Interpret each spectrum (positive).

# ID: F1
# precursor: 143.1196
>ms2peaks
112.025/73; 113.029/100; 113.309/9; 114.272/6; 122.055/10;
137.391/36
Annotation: Tentative composition C7H15N2O+. Much of the strong signal is not assigned to this ion. RT = 288 s

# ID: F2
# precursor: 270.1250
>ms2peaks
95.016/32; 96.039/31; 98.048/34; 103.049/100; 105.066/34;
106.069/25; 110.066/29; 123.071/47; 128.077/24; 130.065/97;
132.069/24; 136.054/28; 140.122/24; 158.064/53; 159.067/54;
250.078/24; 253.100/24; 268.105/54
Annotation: Ion C15H16N3O2+, likely [M+H]+ of C15H15N3O2; structure open. RT = 283 s

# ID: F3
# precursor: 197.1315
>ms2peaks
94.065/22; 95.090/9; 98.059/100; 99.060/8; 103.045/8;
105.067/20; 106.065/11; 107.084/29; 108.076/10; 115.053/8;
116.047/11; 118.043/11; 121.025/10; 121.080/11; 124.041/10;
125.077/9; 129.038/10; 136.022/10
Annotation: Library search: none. Formula: undetermined. RT = 289 s

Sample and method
Mass spectrometer: micrOTOF-Q II
Preparation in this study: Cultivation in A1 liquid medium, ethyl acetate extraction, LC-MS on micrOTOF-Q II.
Run details: run type: medium control; extract: ethyl acetate; material: bacterial culture extract; medium: A1 liquid medium; method: micrOTOF-Q II
Study: Marine Bacteria from Sao / Brazil
